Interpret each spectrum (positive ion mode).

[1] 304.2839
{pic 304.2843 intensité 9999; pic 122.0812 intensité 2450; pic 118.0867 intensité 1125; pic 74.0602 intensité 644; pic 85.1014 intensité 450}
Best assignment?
Likely formula C17H37NO3 ([M+H]+, ion C17H38NO3+). Estimated probability 0.83. Retention time: 601 s.
Possible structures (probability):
  2-(1-amino-1-dodecoxypropan-2-yl)oxyethanol, CCCCCCCCCCCCOC(N)C(C)OCCO as [M+H]+: 0.06
  2-methoxyhexadecanoic acid, CCCCCCCCCCCCCCC(OC)C(=O)O as [M+NH4]+: 0.04
  N,N-diethoxy-3-(8-methylnonoxy)propan-1-amine, CCON(CCCOCCCCCCCC(C)C)OCC as [M+H]+: 0.03
  not listed: 0.87
Peak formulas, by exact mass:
  74.0602 C3H8NO+
  85.1014 C6H13+
  118.0867 C5H12NO2+ loss of C12H26O
  122.0812 C4H12NO3+ loss of C13H26
  304.2843 precursor

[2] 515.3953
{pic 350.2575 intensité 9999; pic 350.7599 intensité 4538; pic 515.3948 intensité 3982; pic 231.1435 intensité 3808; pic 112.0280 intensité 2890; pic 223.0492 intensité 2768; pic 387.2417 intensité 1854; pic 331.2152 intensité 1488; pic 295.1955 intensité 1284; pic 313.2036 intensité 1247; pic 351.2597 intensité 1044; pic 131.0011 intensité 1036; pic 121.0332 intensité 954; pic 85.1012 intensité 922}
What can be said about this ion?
Small ions: 85.1012 C6H13+. Formula: undetermined. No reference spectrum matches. Retention time: 877 s.

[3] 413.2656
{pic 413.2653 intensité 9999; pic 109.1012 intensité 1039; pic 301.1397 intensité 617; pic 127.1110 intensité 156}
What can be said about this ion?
Tentative composition C24H38NaO4+. Estimated probability 0.54. Retention time: 1065 s.
Possible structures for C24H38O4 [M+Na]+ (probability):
  Diisooctyl phthalate, CC(C)CCCCCOC(=O)c1ccccc1C(=O)OCCCCCC(C)C: 0.27
  not listed: 0.73
Peak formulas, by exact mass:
  109.1012 C8H13+
  127.1110 C8H15O+
  301.1397 C16H22NaO4+ loss of C8H16
  413.2653 precursor

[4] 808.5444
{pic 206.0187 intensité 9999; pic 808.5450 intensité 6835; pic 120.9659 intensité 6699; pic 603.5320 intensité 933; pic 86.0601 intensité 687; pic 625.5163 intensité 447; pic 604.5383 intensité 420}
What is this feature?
Likely formula C43H80NO9P ([M+Na]+, ion C43H80NNaO9P+). Estimated probability 0.74. Retention time: 1038 s.
Possible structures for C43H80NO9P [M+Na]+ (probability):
  CCCCCCCCC=CCCCCCCCC(=O)OCC(COP(=O)(O)OCCNC(C)=O)OC(=O)CCCCCCCC=CCCCCCCCC: 0.30
  CCCCCCCCC=CCCCCCCCC(=O)OCC(COP(=O)(O)OCC(N)C(C)=O)OC(=O)CCCCCCCC=CCCCCCCCC: 0.25
  not listed: 0.45
Peak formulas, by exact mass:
  86.0601 C4H8NO+
  206.0187 C4H10NNaO5P+
  808.5450 precursor

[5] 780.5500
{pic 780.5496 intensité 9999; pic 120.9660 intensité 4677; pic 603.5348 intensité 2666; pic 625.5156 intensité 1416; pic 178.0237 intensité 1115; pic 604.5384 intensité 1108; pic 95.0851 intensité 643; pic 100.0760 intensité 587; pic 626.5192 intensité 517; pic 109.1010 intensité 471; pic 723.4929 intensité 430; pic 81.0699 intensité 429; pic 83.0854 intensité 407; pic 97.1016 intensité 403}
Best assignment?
The ion is C42H80NNaO8P+. Class: Glycerophospholipids. Estimated probability 0.91. Retention time: 1036 s.
Peak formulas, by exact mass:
  81.0699 C6H9+
  83.0854 C6H11+
  95.0851 C7H11+
  97.1016 C7H13+
  100.0760 C5H10NO+
  109.1010 C8H13+
  178.0237 C3H10NNaO4P+
  723.4929 C39H73NaO8P+ loss of C3H7N
  780.5496 precursor

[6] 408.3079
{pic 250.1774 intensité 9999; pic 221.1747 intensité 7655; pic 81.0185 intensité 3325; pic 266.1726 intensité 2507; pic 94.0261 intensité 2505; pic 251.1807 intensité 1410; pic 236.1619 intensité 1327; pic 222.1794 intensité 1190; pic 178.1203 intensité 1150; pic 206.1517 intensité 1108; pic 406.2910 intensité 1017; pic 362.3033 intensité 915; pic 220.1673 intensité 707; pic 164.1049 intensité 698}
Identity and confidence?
Formula: undetermined. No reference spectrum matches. Retention time: 950 s.

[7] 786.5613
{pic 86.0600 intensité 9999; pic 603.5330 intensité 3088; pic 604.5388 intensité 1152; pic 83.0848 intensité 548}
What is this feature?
[M+H]+ of C43H80NO9P; a weak lead is CCCCCCCCC=CCCCCCCCC(=O)OCC(COP(=O)(O)OCCNC(C)=O)OC(=O)CCCCCCCC=CCCCCCCCC or something close to it. Estimated probability 0.58. Retention time: 1100 s.
Possible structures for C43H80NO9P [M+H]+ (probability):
  CCCCCCCCC=CCCCCCCCC(=O)OCC(COP(=O)(O)OCCNC(C)=O)OC(=O)CCCCCCCC=CCCCCCCCC: 0.58
  CCCCCCCCC=CCCCCCCCC(=O)OCC(COP(=O)(O)OCC(N)C(C)=O)OC(=O)CCCCCCCC=CCCCCCCCC: 0.05
  not listed: 0.37
Peak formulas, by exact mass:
  83.0848 C6H11+
  86.0600 C4H8NO+
  603.5330 C39H71O4+ loss of C4H10NO5P

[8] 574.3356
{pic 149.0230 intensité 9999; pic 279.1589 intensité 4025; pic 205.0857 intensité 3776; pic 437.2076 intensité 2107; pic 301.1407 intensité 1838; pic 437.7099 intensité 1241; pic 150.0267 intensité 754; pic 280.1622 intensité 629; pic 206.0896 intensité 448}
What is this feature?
[2M+NH4]+ of C16H22O4; a weak lead is Butyl isobutyl phthalate, CCCCOC(=O)c1ccccc1C(=O)OCC(C)C or something close to it. Class: Benzene and substituted derivatives. This ion alone may not settle the call. Estimated probability 0.50. Retention time: 754 s.
Peak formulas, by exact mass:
  149.0230 C8H5O3+
  205.0857 C12H13O3+
  279.1589 C16H23O4+
  301.1407 C18H21O4+

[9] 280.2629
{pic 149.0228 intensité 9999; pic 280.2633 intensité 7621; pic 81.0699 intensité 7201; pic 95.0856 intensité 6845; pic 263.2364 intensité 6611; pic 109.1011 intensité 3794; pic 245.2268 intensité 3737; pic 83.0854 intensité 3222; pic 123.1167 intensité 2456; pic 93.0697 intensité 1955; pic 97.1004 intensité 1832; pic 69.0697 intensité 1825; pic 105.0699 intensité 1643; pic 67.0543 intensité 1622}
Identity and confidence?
The ion is C18H34NO+. Estimated probability 0.97. Retention time: 823 s.
Peak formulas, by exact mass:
  67.0543 C5H7+
  69.0697 C5H9+
  81.0699 C6H9+ loss of C12H25NO
  83.0854 C6H11+ loss of C12H23NO
  93.0697 C7H9+ loss of C11H25NO
  95.0856 C7H11+ loss of C11H23NO
  97.1004 C7H13+ loss of C11H21NO
  105.0699 C8H9+ loss of C10H25NO
  109.1011 C8H13+ loss of C10H21NO
  123.1167 C9H15+ loss of C9H19NO
  245.2268 C18H29+ loss of H2O + NH3
  263.2364 C18H31O+ loss of NH3
  280.2633 precursor

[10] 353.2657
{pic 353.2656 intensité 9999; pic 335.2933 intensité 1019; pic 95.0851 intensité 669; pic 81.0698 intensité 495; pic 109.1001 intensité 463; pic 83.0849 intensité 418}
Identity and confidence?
Tentative composition C19H38NaO4+. This ion alone may not settle the call. Estimated probability 0.62. Retention time: 890 s.
Peak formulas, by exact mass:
  81.0698 C6H9+
  83.0849 C6H11+
  95.0851 C7H11+
  109.1001 C8H13+
  353.2656 precursor

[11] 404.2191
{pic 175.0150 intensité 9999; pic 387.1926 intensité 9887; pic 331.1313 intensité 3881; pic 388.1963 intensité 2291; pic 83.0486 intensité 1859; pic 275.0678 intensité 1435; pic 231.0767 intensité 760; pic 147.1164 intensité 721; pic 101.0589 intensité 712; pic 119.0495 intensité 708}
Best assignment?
Likely metal adduct ion. Estimated probability 0.57. Retention time: 598 s.

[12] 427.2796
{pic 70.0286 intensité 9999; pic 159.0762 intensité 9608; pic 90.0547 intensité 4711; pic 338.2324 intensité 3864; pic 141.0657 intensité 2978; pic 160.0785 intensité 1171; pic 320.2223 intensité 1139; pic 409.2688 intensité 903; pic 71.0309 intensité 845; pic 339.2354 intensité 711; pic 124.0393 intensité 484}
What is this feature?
Likely formula C22H38N2O6 ([M+H]+, ion C22H39N2O6+). Class: Carboxylic acids and derivatives. Estimated probability 0.86. Retention time: 639 s.
Peak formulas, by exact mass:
  70.0286 C3H4NO+
  90.0547 C3H8NO2+
  124.0393 C6H6NO2+
  141.0657 C6H9N2O2+
  159.0762 C6H11N2O3+
  320.2223 C19H30NO3+ loss of C3H9NO3
  338.2324 C19H32NO4+ loss of C3H7NO2
  409.2688 C22H37N2O5+ loss of H2O

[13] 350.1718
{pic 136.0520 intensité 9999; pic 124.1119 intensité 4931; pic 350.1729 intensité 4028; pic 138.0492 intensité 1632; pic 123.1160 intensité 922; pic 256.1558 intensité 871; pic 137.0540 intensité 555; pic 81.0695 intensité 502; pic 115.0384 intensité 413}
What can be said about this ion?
Small ions: 124.1119 C8H14N+, 81.0695 C6H9+. Formula: undetermined. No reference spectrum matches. Retention time: 686 s.

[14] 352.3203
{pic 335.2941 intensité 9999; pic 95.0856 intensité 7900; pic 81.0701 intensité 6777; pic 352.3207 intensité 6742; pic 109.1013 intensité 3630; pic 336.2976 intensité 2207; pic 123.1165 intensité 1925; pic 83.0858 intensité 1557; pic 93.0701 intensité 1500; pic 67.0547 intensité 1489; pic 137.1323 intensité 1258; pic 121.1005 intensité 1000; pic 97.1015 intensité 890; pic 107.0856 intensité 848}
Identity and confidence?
Tentatively the lipid FA 22:3 (C22H38O2, [M+NH4]+). Estimated probability 0.54. Retention time: 859 s.
Peak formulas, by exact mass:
  67.0547 C5H7+
  81.0701 C6H9+
  83.0858 C6H11+
  93.0701 C7H9+
  95.0856 C7H11+
  97.1015 C7H13+
  107.0856 C8H11+
  109.1013 C8H13+
  121.1005 C9H13+
  123.1165 C9H15+
  137.1323 C10H17+
  335.2941 C22H39O2+ loss of NH3
  352.3207 precursor

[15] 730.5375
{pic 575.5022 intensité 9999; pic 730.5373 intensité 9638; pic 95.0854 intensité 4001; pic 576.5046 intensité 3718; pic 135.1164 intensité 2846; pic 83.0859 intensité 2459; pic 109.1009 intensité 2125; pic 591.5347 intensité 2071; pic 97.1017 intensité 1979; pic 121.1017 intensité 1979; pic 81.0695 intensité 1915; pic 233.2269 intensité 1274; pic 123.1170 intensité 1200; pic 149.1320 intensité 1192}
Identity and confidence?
Tentative composition C40H77NO8P+. Class: Glycerophospholipids. Estimated probability 0.86. Retention time: 1042 s.
Peak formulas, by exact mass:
  81.0695 C6H9+
  83.0859 C6H11+
  95.0854 C7H11+
  97.1017 C7H13+
  109.1009 C8H13+
  121.1017 C9H13+
  123.1170 C9H15+
  135.1164 C10H15+
  149.1320 C11H17+
  233.2269 C17H29+
  575.5022 C37H67O4+ loss of C3H10NO4P
  591.5347 C38H71O4+ loss of C2H6NO4P
  730.5373 precursor

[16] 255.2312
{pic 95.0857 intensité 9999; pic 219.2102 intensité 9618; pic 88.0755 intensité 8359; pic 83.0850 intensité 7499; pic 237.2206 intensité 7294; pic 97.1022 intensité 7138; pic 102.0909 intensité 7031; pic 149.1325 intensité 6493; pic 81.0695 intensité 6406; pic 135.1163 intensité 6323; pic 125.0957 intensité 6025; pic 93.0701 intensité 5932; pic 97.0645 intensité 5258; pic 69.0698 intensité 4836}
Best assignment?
Likely formula C16H30O2 ([M+H]+, ion C16H31O2+). Estimated probability 0.79. Retention time: 872 s.
Possible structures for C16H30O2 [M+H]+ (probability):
  5-hexadecanolide, CCCCCCCCCCCC1CCCC(=O)O1: 0.08
  5-Dodecyldihydro-2(3H)-furanone, CCCCCCCCCCCCC1CCC(=O)O1: 0.04
  6-isopentyl-9-methyl-5-decenoic acid, CC(C)CCC(=CCCCC(=O)O)CCC(C)C: 0.03
  not listed: 0.85
Peak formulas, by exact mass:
  69.0698 C5H9+ loss of C11H22O2
  81.0695 C6H9+ loss of C10H22O2
  83.0850 C6H11+ loss of C10H20O2
  93.0701 C7H9+ loss of C9H22O2
  95.0857 C7H11+ loss of C9H20O2
  97.0645 C6H9O+ loss of C10H22O
  97.1022 C7H13+ loss of C9H18O2
  125.0957 C8H13O+ loss of C8H18O
  135.1163 C10H15+ loss of C6H16O2
  219.2102 C16H27+ loss of 2 H2O
  237.2206 C16H29O+ loss of H2O

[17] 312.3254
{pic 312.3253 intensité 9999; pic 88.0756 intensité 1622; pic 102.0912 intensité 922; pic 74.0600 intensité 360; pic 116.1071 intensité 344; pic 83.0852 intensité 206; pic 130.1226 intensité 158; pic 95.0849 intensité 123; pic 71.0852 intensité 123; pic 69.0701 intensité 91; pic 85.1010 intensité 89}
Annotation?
[M+H]+ of C20H41NO; a weak lead is Icosanamide, CCCCCCCCCCCCCCCCCCCC(N)=O or something close to it. Class: Fatty Acyls. Estimated probability 0.52. Retention time: 1063 s.
Possible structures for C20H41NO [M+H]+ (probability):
  Icosanamide, CCCCCCCCCCCCCCCCCCCC(N)=O: 0.35
  not listed: 0.65
Peak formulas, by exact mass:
  69.0701 C5H9+
  71.0852 C5H11+
  74.0600 C3H8NO+
  83.0852 C6H11+
  85.1010 C6H13+
  88.0756 C4H10NO+
  95.0849 C7H11+
  102.0912 C5H12NO+
  116.1071 C6H14NO+ loss of C14H28
  130.1226 C7H16NO+ loss of C13H26
  312.3253 precursor

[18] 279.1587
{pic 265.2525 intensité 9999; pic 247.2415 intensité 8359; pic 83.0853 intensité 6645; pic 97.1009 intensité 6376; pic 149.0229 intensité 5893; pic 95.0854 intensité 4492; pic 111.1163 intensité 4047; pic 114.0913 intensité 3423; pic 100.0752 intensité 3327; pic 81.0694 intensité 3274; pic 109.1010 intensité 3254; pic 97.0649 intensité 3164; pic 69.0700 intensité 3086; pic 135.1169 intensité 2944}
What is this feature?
Likely formula C16H22O4 ([M+H]+, ion C16H23O4+). Estimated probability 0.96. Retention time: 890 s.
Possible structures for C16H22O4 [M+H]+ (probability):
  Dibutyl phthalate, CCCCOC(=O)c1ccccc1C(=O)OCCCC: 0.08
  Diisobutyl phthalate, CC(C)COC(=O)c1ccccc1C(=O)OCC(C)C: 0.06
  not listed: 0.86
Peak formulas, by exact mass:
  69.0700 C5H9+
  81.0694 C6H9+ loss of C10H14O4
  83.0853 C6H11+ loss of C10H12O4
  95.0854 C7H11+ loss of C9H12O4
  97.0649 C6H9O+ loss of C10H14O3
  97.1009 C7H13+ loss of C9H10O4
  109.1010 C8H13+ loss of C8H10O4
  111.1163 C8H15+ loss of C8H8O4
  135.1169 C10H15+ loss of C6H8O4
  149.0229 C8H5O3+ loss of C8H18O

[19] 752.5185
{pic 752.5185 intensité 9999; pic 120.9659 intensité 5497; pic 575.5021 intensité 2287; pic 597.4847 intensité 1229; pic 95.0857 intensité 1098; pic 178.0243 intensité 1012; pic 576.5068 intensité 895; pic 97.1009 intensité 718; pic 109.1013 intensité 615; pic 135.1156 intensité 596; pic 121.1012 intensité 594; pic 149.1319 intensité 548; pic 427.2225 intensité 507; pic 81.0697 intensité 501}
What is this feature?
The ion is C40H76NNaO8P+. Class: Glycerophospholipids. Estimated probability 0.93. Retention time: 1035 s.
Peak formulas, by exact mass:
  81.0697 C6H9+
  95.0857 C7H11+
  97.1009 C7H13+
  109.1013 C8H13+
  121.1012 C9H13+
  135.1156 C10H15+
  149.1319 C11H17+
  178.0243 C3H10NNaO4P+
  752.5185 precursor

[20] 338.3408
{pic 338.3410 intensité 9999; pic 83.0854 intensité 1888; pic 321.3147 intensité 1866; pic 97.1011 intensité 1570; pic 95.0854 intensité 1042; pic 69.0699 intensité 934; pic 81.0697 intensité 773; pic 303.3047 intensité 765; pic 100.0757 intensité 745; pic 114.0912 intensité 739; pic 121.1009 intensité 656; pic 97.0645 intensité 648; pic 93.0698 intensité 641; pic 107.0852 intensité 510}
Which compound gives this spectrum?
Likely formula C22H43NO ([M+H]+, ion C22H44NO+). Class: Fatty Acyls. Estimated probability 0.96. Retention time: 1080 s.
Peak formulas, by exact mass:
  69.0699 C5H9+
  81.0697 C6H9+
  83.0854 C6H11+
  93.0698 C7H9+
  95.0854 C7H11+
  97.0645 C6H9O+
  97.1011 C7H13+
  100.0757 C5H10NO+
  107.0852 C8H11+
  114.0912 C6H12NO+
  121.1009 C9H13+
  303.3047 C22H39+ loss of H2O + NH3
  321.3147 C22H41O+ loss of NH3
  338.3410 precursor

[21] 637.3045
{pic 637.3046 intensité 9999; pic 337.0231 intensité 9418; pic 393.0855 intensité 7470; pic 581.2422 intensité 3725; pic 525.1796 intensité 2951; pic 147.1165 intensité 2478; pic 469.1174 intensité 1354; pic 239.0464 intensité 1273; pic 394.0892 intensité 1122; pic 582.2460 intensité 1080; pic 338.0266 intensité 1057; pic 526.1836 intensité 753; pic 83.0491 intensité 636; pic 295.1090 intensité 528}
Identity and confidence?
Tentative composition C33H51O8P2+. Estimated probability 0.58. Retention time: 939 s.
Peak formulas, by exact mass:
  83.0491 C5H7O+
  147.1165 C11H15+
  239.0464 C11H12O4P+
  393.0855 C15H23O8P2+
  469.1174 C21H27O8P2+ loss of C12H24
  525.1796 C25H35O8P2+ loss of C8H16
  581.2422 C29H43O8P2+ loss of C4H8
  637.3046 precursor

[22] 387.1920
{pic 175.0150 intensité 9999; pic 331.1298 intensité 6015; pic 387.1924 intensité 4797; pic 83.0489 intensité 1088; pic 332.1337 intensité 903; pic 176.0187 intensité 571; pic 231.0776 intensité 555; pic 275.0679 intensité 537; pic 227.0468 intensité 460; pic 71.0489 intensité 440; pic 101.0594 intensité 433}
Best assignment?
Tentative composition C21H27N2O5+. Estimated probability 0.75. Retention time: 596 s.
Peak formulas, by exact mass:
  71.0489 C4H7O+
  83.0489 C5H7O+
  101.0594 C5H9O2+
  231.0776 C12H11N2O3+ loss of C9H16O2
  275.0679 C13H11N2O5+ loss of C8H16
  331.1298 C17H19N2O5+ loss of C4H8
  387.1924 precursor

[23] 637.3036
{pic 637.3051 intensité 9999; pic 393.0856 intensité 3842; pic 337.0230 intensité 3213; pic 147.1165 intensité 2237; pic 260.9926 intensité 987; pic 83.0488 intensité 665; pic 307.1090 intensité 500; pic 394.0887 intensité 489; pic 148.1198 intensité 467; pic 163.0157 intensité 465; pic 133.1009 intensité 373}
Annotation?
Small ions: 147.1165 C11H15+, 133.1009 C10H13+. Formula: undetermined. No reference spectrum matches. Retention time: 1010 s.

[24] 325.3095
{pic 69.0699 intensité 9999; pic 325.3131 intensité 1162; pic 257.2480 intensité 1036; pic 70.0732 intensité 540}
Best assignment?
Likely formula C21H40O2 ([M+H]+, ion C21H41O2+). Class: Fatty Acyls. Estimated probability 0.85. Retention time: 1044 s.
Possible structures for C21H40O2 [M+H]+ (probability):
  3-Methyl-3-butenyl hexadecanoate, C=C(C)CCOC(=O)CCCCCCCCCCCCCCC: 0.23
  2-methylbut-1-enyl hexadecanoate, CCCCCCCCCCCCCCCC(=O)OC=C(C)CC: 0.04
  not listed: 0.73
Peak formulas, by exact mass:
  69.0699 C5H9+
  257.2480 C16H33O2+ loss of C5H8
  325.3131 precursor

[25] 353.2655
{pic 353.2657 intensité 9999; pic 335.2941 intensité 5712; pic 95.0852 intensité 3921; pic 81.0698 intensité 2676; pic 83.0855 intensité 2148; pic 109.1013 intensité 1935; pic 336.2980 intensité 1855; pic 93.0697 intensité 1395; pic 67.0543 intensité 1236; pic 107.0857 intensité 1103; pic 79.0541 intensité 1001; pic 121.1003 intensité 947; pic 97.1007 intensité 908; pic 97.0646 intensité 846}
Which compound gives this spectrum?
Tentative composition C19H38NaO4+. This ion alone may not settle the call. Estimated probability 0.80. Retention time: 867 s.
Peak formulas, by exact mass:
  67.0543 C5H7+
  79.0541 C6H7+
  81.0698 C6H9+
  83.0855 C6H11+
  93.0697 C7H9+
  95.0852 C7H11+
  97.0646 C6H9O+
  97.1007 C7H13+
  107.0857 C8H11+
  109.1013 C8H13+
  121.1003 C9H13+
  353.2657 precursor

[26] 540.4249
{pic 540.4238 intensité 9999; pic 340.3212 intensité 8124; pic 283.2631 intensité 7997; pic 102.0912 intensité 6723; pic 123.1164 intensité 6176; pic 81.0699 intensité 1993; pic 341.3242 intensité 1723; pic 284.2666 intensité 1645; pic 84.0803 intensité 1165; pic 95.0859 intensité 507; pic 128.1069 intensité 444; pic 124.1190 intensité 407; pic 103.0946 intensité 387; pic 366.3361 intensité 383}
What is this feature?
Likely formula C31H57NO6 ([M+H]+, ion C31H58NO6+). Class: Fatty Acyls. Estimated probability 0.79. Retention time: 897 s.
Possible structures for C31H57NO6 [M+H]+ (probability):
  CCCCCCCCCCCCCCCC(=O)OCCN1C(C)(C)CC(OC(=O)CCC(=O)O)CC1(C)C (in silico): 0.23
  not listed: 0.77
Peak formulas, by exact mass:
  81.0699 C6H9+
  84.0803 C5H10N+
  95.0859 C7H11+
  102.0912 C5H12NO+
  123.1164 C9H15+
  128.1069 C7H14NO+
  283.2631 C18H35O2+
  340.3212 C21H42NO2+
  366.3361 C23H44NO2+ loss of C8H14O4
  540.4238 precursor

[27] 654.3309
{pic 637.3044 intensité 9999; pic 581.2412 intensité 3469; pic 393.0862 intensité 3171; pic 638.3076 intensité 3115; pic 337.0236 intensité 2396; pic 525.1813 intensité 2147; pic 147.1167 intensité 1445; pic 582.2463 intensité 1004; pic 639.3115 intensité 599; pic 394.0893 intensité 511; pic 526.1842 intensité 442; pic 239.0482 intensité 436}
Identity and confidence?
[M+NH4]+ of C33H50O8P2; best candidate, uncertain: CC(C)(C)c1ccc(OP2(=O)OCC3(CO2)COP(=O)(Oc2ccc(C(C)(C)C)cc2C(C)(C)C)OC3)c(C(C)(C)C)c1. This scan alone may not settle the call. Estimated probability 0.56. Retention time: 941 s.
Possible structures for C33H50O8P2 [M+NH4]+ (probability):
  CC(C)(C)c1ccc(OP2(=O)OCC3(CO2)COP(=O)(Oc2ccc(C(C)(C)C)cc2C(C)(C)C)OC3)c(C(C)(C)C)c1: 0.56
  not listed: 0.44
Peak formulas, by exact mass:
  147.1167 C11H15+
  393.0862 C15H23O8P2+
  525.1813 C25H35O8P2+ loss of C8H19N
  581.2412 C29H43O8P2+ loss of C4H11N
  637.3044 C33H51O8P2+ loss of NH3

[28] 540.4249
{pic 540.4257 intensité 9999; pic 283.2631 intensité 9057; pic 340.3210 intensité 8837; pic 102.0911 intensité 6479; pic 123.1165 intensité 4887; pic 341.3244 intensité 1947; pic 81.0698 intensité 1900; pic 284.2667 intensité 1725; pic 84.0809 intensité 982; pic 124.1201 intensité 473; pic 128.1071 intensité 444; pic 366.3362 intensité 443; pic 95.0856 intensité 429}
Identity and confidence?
Likely formula C31H57NO6 ([M+H]+, ion C31H58NO6+). Class: Fatty Acyls. Estimated probability 0.79. Retention time: 848 s.
Possible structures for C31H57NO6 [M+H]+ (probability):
  CCCCCCCCCCCCCCCC(=O)OCCN1C(C)(C)CC(OC(=O)CCC(=O)O)CC1(C)C (in silico): 0.23
  not listed: 0.77
Peak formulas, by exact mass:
  81.0698 C6H9+
  84.0809 C5H10N+
  95.0856 C7H11+
  102.0911 C5H12NO+
  123.1165 C9H15+
  128.1071 C7H14NO+
  283.2631 C18H35O2+
  340.3210 C21H42NO2+
  366.3362 C23H44NO2+ loss of C8H14O4
  540.4257 precursor

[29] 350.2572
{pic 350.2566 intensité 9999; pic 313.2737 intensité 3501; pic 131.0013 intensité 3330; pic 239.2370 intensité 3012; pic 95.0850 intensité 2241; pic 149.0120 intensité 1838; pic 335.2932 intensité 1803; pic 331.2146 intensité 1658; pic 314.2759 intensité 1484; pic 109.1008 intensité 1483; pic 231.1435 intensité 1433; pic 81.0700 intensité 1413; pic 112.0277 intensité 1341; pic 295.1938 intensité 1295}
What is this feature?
Small ions: 109.1008 C8H13+, 81.0700 C6H9+. Formula: undetermined. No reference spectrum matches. Retention time: 885 s.

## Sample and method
Sample origin: Burkholderia cenocepacia
Mass spectrometer: impact II
Medium: M9 minimal medium
Method: positive mode, impact II
Strain: J2315
Extract: ethyl acetate
Title: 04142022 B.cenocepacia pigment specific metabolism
